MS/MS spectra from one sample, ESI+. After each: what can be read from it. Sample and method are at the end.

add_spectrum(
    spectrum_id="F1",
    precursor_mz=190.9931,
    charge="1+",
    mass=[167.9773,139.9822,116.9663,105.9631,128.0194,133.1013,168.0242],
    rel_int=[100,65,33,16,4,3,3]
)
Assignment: Reads as inorganic or metal-containing ion. (p = 0.80). Observed at 3.0 min.

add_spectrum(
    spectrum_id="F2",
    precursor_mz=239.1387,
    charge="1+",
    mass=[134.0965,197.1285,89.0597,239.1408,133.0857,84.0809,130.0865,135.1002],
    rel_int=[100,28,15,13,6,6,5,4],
    annotation=["C9H12N+","C10H17N2O2+ (loss of C2H2O)","","C12H19N2O3+ (precursor)","","C5H10N+","C6H12NO2+",""]
)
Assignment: Best ion formula, uncertain: C12H19N2O3+. Class: Carboxylic acids and derivatives. (p = 0.72). Observed at 3.0 min.
Ranked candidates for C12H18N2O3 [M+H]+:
  17% CC(=O)NC(CCCCn1cccc1)C(=O)O (in silico)
  83% none of these

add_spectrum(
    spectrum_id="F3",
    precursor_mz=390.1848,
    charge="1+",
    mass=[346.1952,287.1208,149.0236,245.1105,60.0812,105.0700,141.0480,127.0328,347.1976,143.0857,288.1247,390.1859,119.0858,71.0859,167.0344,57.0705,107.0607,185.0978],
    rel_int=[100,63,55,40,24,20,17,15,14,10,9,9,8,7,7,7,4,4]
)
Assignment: Losses from the precursor: CO2 to 346.1952. Formula candidates: C20H28N3O3S+ 0.64. The first would be C20H27N3O3S as [M+H]+. If C20H28N3O3S+: fragments: 346.1952 C19H28N3OS+, 287.1208 C16H19N2OS+, 245.1105 C14H17N2S+, 149.0236 C8H5O3+, 143.0857 C11H11+, 141.0480 C6H9N2S+, 127.0328 C5H7N2S+, 119.0858 C9H11+, 107.0607 C6H7N2+, 105.0700 C8H9+, 71.0859 C5H11+, 60.0812 C3H10N+, 57.0705 C4H9+. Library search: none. Observed at 3.0 min.

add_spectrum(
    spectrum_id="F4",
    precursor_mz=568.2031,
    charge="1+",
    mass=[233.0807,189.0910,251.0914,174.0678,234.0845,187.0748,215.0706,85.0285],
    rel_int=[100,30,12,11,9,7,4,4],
    annotation=["C13H13O4+","C12H13O2+","C13H15O5+","C11H10O2+•","","C12H11O2+","",""]
)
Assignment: Ion C26H34NO13+, likely [M+NH4]+ of C26H30O13; structure open. (p = 0.78). Observed at 3.0 min.

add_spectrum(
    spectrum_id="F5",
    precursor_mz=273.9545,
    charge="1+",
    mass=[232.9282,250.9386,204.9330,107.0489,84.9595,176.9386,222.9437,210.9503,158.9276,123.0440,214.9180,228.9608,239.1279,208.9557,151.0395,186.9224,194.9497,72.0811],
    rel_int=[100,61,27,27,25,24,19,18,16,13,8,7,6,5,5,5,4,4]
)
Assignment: Reads as inorganic or metal-containing ion. (p = 0.80). Observed at 3.0 min.

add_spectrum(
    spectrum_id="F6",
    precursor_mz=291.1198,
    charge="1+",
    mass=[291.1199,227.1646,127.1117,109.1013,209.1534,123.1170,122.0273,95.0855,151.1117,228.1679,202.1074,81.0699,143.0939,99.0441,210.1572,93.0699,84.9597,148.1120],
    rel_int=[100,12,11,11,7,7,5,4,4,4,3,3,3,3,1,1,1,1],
    annotation=["C14H20NaO5+ (precursor)","","C8H15O+","C8H13+","","C9H15+","","C7H11+","C10H15O+","","","C6H9+","","C5H7O2+","","C7H9+","",""]
)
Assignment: Best ion formula, uncertain: C14H20NaO5+. Another ion of the same compound would help confirm this. (p = 0.56). Observed at 3.1 min.

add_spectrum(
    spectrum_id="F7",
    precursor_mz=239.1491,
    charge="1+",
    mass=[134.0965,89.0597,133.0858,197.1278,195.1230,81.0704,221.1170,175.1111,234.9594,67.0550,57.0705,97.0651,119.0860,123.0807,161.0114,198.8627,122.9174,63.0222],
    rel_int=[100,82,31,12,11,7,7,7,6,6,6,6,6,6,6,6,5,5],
    annotation=["","C4H9O2+","C6H13O3+","","C8H19O5+ (loss of C2H4O)","C6H9+","","","","C5H7+","C4H9+","C6H9O+","C9H11+","C8H11O+","","","","C5H3+"]
)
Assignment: Composition C10H23O6+; not identified further. Class: Organooxygen compounds. (p = 0.95). Observed at 3.1 min.

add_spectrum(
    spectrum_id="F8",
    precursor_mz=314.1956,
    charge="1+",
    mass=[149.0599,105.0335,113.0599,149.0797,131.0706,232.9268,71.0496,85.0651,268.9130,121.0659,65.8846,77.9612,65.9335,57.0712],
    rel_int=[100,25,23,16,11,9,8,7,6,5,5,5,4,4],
    annotation=["C9H9O2+","C7H5O+","C6H9O2+","","C6H11O3+","","C4H7O+","C5H9O+","","","","","",""]
)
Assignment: Best ion formula, uncertain: C16H28NO5+. (p = 0.54). Observed at 3.1 min.
Ranked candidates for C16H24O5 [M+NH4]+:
  9% 2-[2-(2-propan-2-yloxyethoxy)ethoxy]ethyl benzoate, CC(C)OCCOCCOCCOC(=O)c1ccccc1
  8% 2-[2-(2-propoxyethoxy)ethoxy]ethyl benzoate, CCCOCCOCCOCCOC(=O)c1ccccc1 (in silico)
  83% none of these

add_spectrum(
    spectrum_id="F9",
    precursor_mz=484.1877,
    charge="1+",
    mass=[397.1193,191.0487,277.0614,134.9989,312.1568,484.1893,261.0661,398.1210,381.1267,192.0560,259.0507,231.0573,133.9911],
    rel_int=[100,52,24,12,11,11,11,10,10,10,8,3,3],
    annotation=["C14H26N2O7PS+ (loss of C4H9NO)","","C6H18N2O6PS+","","","C18H35N3O8PS+ (precursor)","","","","","","",""]
)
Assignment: Best ion formula, uncertain: C18H35N3O8PS+. Another ion of the same compound would help confirm this. (p = 0.52). Observed at 3.1 min.

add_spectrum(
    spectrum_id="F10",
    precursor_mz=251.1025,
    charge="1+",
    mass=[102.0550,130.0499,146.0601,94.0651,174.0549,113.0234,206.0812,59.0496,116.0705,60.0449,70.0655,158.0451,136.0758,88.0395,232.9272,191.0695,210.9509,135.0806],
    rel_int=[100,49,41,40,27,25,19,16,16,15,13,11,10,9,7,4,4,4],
    annotation=["C4H8NO2+","C5H8NO3+","C9H8NO+","C6H8N+","C10H8NO2+ (loss of C2H7NO2)","C5H5O3+","C11H12NO3+ (loss of CH3NO)","C3H7O+","C5H10NO2+","C2H6NO+","C4H8N+","C6H8NO4+ (loss of C6H7N)","C8H10NO+","C3H6NO2+","","","",""]
)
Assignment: [M+H]+ of C12H14N2O4; a weak lead is methyl 4-(2-aminophenyl)-2-formamido-4-oxobutanoate, COC(=O)C(CC(=O)c1ccccc1N)NC=O or something close to it. Class: Carboxylic acids and derivatives. (p = 0.51). Observed at 3.1 min.
Ranked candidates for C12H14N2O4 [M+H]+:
  34% methyl 4-(2-aminophenyl)-2-formamido-4-oxobutanoate, COC(=O)C(CC(=O)c1ccccc1N)NC=O
  66% none of these

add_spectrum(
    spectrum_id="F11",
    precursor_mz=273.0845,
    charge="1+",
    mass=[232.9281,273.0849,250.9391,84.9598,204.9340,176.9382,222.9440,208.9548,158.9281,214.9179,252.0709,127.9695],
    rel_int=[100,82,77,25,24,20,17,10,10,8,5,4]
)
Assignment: Composition C12H14N2NaO4+; not identified further. Another ion of the same compound would help confirm this. Some main peaks are unassigned, so the spectrum may be mixed. Observed at 3.1 min.

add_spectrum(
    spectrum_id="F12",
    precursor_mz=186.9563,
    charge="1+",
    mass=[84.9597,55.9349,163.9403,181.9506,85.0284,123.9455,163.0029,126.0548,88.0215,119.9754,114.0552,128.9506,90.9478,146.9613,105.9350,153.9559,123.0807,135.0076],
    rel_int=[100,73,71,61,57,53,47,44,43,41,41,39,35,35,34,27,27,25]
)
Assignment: Reads as inorganic or metal-containing ion. (p = 0.80). Observed at 3.1 min.

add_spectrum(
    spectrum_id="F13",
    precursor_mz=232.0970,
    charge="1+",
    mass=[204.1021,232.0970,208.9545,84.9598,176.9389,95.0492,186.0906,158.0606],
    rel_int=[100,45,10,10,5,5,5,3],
    annotation=["C12H14NO2+ (loss of CO)","C13H14NO3+ (precursor)","","","","C6H7O+","C12H12NO+ (loss of CH2O2)",""]
)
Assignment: Best ion formula, uncertain: C13H14NO3+. Class: Quinolines and derivatives. (p = 0.66). Observed at 3.1 min.

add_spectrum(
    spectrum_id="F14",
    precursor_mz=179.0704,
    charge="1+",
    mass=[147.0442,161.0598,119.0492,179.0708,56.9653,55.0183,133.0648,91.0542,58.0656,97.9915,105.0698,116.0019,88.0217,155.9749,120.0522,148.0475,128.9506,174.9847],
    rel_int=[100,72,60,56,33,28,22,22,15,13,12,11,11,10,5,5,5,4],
    annotation=["C9H7O2+ (loss of CH4O)","C10H9O2+ (loss of H2O)","C8H7O+ (loss of C2H4O2)","C10H11O3+ (precursor)","","C3H3O+","C9H9O+ (loss of CH2O2)","C7H7+ (loss of C3H4O3)","","","C8H9+ (loss of C2H2O3)","","","","","","",""]
)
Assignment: Likely Coniferyl aldehyde, COc1cc(C=CC=O)ccc1O or a close isomer (C10H10O3, [M+H]+). Class: Phenols. (p = 0.75). Observed at 3.1 min.
Ranked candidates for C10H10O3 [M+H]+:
  48% Coniferyl aldehyde, COc1cc(C=CC=O)ccc1O
  7% 3-(3-hydroxy-4-methoxyphenyl)prop-2-enal, COc1ccc(C=CC=O)cc1O
  4% 3-(2-hydroxy-3-methoxyphenyl)prop-2-enal, COc1cccc(C=CC=O)c1O
  41% none of these

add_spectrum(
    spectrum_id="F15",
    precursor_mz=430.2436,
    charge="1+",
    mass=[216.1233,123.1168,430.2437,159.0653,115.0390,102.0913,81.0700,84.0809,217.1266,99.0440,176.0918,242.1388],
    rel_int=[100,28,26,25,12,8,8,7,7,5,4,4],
    annotation=["C10H18NO4+","C9H15+","C21H36NO8+ (precursor)","C7H11O4+","C5H7O3+","C5H12NO+","C6H9+","C5H10N+ tetrahydropyridinium (piperidine type)","","C5H7O2+","C7H14NO4+","C12H20NO4+"]
)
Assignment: Likely COC(=O)CCC(=O)OCCN1C(C)(C)CC(OC(=O)CCC(=O)OC)CC1(C)C (C21H35NO8, [M+H]+). Class: Carboxylic acids and derivatives. (p = 0.78). Observed at 3.1 min.
Ranked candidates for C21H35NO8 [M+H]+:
  78% COC(=O)CCC(=O)OCCN1C(C)(C)CC(OC(=O)CCC(=O)OC)CC1(C)C
  22% none of these

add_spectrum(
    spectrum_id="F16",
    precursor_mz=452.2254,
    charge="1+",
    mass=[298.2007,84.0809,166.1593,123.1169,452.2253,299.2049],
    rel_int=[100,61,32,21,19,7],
    annotation=["C16H28NO4+","C5H10N+","C11H20N+","C9H15+","C21H35NNaO8+ (precursor)",""]
)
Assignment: Tentatively COC(=O)CCC(=O)OCCN1C(C)(C)CC(OC(=O)CCC(=O)OC)CC1(C)C (C21H35NO8, [M+Na]+). (p = 0.52). Observed at 3.1 min.
Ranked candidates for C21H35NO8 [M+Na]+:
  52% COC(=O)CCC(=O)OCCN1C(C)(C)CC(OC(=O)CCC(=O)OC)CC1(C)C
  48% none of these

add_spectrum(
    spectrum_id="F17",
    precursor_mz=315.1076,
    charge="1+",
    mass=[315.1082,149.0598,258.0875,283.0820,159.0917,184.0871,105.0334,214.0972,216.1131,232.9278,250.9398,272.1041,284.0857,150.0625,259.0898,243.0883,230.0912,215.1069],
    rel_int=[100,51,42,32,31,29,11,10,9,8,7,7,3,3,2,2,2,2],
    annotation=["C15H15N4O4+ (precursor)","C9H9O2+","C13H12N3O3+ (loss of C2H3NO)","C14H11N4O3+ (loss of CH4O)","C10H11N2+","C11H10N3+","C7H5O+","C12H12N3O+","C12H14N3O+ (loss of C3HNO3)","","","C14H14N3O3+ (loss of HNCO)","","","","C12H11N4O2+ (loss of C3H4O2)","",""]
)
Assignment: Ion C15H15N4O4+, likely [M+H]+ of C15H14N4O4; structure open. This scan alone may not settle the call. (p = 0.82). Observed at 3.1 min.

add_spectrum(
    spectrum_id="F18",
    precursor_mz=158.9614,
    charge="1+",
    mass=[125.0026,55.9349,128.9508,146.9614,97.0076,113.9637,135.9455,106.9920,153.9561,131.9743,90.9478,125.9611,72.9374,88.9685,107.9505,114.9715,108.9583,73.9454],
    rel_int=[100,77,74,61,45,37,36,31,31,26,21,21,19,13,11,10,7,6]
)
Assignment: Reads as inorganic or metal-containing ion. (p = 0.80). Observed at 3.1 min.

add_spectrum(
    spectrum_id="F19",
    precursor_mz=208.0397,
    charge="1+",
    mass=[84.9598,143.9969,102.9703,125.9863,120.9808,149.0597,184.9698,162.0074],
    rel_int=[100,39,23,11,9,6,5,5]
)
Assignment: Likely calcium adduct ion: CaC7H10N3O2+. (p = 0.80). Observed at 3.1 min.

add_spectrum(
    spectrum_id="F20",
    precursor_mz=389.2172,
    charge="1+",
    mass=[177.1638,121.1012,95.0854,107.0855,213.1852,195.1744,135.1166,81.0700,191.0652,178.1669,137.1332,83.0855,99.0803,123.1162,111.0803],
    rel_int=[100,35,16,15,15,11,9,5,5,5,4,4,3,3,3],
    annotation=["C13H21+","C9H13+","C7H11+","C8H11+","C13H25O2+","C13H23O+","C10H15+","C6H9+","","","","","","",""]
)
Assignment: Ion C19H33O8+, likely [M+H]+ of C19H32O8; structure open. (p = 0.85). Observed at 3.2 min.

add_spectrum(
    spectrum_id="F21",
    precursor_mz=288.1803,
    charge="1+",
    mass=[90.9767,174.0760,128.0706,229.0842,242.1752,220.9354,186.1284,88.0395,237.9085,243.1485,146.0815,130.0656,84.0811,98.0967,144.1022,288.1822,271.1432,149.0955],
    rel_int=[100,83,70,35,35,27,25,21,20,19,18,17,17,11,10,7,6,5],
    annotation=["","C7H12NO4+","C6H10NO2+","","C13H24NO3+ (loss of CH2O2)","","C13H16N+","C3H6NO2+","","","C6H12NO3+","C9H8N+","C5H10N+","C6H12N+","C7H14NO2+","C14H26NO5+ (precursor)","","C10H13O+"]
)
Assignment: Best ion formula, uncertain: C14H26NO5+. Another ion of the same compound would help confirm this. (p = 0.65). Observed at 3.2 min.

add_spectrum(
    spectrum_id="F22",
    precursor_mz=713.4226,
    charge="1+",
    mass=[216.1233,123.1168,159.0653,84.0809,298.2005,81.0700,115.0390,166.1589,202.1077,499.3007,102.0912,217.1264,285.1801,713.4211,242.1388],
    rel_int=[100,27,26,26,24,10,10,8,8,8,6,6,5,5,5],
    annotation=["C10H18NO4+","C9H15+","C7H11O4+","C5H10N+","C16H28NO4+","C6H9+","C5H7O3+","C11H20N+","C9H16NO4+","C25H43N2O8+","C5H12NO+","","C14H25N2O4+","C36H61N2O12+ (precursor)","C12H20NO4+"]
)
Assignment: Best ion formula, uncertain: C36H61N2O12+. (p = 0.67). Observed at 3.2 min.

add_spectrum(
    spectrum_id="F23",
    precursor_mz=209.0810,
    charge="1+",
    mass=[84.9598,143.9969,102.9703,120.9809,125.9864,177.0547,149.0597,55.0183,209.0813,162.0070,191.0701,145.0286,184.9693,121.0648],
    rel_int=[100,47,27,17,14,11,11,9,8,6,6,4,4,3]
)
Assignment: Best ion formula, uncertain: C11H13O4+. This spectrum alone may not be enough to confirm it. Some main peaks are unassigned, so the spectrum may be mixed. Observed at 3.2 min.

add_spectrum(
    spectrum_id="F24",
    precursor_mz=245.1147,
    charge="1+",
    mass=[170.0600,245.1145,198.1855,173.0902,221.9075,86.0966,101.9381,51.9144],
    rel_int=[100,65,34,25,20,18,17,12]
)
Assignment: Best ion formula, uncertain: C11H13N6O+. Possibly formed in the source. Observed at 3.2 min.

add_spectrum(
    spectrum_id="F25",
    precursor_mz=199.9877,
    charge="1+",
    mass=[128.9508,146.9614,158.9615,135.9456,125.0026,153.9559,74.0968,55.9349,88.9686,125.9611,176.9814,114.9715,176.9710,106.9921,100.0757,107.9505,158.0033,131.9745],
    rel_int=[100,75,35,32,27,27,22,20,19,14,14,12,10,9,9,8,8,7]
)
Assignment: Reads as inorganic or metal-containing ion. (p = 0.80). Observed at 3.2 min.
